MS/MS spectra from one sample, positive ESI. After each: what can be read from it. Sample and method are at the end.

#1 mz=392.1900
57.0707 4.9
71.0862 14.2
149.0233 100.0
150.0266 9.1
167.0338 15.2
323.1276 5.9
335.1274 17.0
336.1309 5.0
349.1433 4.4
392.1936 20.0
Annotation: Ion formula probably C21H30NO4S+. The call may need more than this one scan. Confidence 0.61. RT 4102 s.
Peaks:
  57.0707 C4H9+
  71.0862 C5H11+
  149.0233 C8H5O3+
  167.0338 C8H7O4+
  392.1936 precursor

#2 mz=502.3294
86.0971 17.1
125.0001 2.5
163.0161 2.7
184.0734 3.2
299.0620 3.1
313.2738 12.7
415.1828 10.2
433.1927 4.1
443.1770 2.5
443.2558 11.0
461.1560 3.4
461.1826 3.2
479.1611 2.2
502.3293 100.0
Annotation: Ion formula probably C26H49NO6P+. Likely class: Glycerophospholipids. Confidence 0.81. RT 4105 s.
Peaks:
  86.0971 C5H12N+
  125.0001 C2H6O4P+
  163.0161 C5H8O4P+
  184.0734 C5H15NO4P+
  313.2738 C19H37O3+
  443.2558 C23H40O6P+ loss of C3H9N
  502.3293 precursor

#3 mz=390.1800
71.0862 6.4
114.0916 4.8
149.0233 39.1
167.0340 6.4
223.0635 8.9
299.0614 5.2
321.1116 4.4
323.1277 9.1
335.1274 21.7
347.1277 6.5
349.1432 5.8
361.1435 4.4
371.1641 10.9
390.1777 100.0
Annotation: Candidate ion formulas, none certain: C23H24N3O3+ (score 0.08, explains 80%). Fragments with one fitting formula: 114.0916 C6H12NO+, 71.0862 C5H11+. RT 4107 s.

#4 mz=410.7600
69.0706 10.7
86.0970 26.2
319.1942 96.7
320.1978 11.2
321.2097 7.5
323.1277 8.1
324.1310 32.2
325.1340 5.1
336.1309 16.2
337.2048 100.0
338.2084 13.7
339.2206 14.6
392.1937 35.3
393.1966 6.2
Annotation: Fragments with one fitting formula: 86.0970 C5H12N+, 69.0706 C5H9+. RT 4112 s.

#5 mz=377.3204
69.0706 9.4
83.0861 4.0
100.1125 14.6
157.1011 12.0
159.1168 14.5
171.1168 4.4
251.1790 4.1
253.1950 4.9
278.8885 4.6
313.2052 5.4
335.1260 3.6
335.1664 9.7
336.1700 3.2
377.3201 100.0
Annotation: The ion is C28H41+. Confidence 0.98. RT 4124 s.
Peaks:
  69.0706 C5H9+
  83.0861 C6H11+
  157.1011 C12H13+
  159.1168 C12H15+
  171.1168 C13H15+
  251.1790 C19H23+
  253.1950 C19H25+
  377.3201 precursor

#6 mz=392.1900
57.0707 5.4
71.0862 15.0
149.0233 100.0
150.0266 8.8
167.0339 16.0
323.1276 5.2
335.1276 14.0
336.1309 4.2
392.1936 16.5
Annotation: Ion formula probably C21H30NO4S+. The call may need more than this one scan. Confidence 0.71. RT 4161 s.
Peaks:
  57.0707 C4H9+
  71.0862 C5H11+
  149.0233 C8H5O3+
  167.0339 C8H7O4+
  392.1936 precursor

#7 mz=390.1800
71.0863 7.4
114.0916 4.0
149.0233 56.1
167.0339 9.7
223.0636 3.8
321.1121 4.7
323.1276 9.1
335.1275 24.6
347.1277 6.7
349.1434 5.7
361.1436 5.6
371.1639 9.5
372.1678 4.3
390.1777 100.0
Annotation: Candidate ion formulas, none certain: C23H24N3O3+ (score 0.11, explains 84%). Fragments with one fitting formula: 114.0916 C6H12NO+, 71.0863 C5H11+. RT 4162 s.

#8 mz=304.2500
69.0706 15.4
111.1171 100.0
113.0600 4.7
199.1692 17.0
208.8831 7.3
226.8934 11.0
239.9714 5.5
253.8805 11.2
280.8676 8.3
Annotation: Tentatively 2,2,4-Trimethyl-1,3-pentadienol diisobutyrate, CC(C)C(=O)OCC(C)(C)C(OC(=O)C(C)C)C(C)C (C16H30O4, [M+NH4]+). A better scan would help confirm this. Confidence 0.59. RT 4193 s.
Structure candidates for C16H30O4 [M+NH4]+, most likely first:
  2,2,4-Trimethyl-1,3-pentadienol diisobutyrate, CC(C)C(=O)OCC(C)(C)C(OC(=O)C(C)C)C(C)C (59%)
  (3-butanoyloxy-2,2,4-trimethylpentyl) butanoate, CCCC(=O)OCC(C)(C)C(OC(=O)CCC)C(C)C (8%)
  2,4,4-trimethylpentane-1,3-diyl bis(2-methylpropanoate), CC(C)C(=O)OCC(C)C(OC(=O)C(C)C)C(C)(C)C (4%)
  other (29%)
Peaks:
  69.0706 C5H9+
  111.1171 C8H15+
  113.0600 C6H9O2+
  199.1692 C12H23O2+

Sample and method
Sample origin: Aspergillus nidulans
Mass spectrometer: Q Exactive
Preparation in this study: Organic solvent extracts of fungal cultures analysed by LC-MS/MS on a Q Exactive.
Genotype: wild type
Extract: organic solvent extract
Strain: FGSC A4
Dataset: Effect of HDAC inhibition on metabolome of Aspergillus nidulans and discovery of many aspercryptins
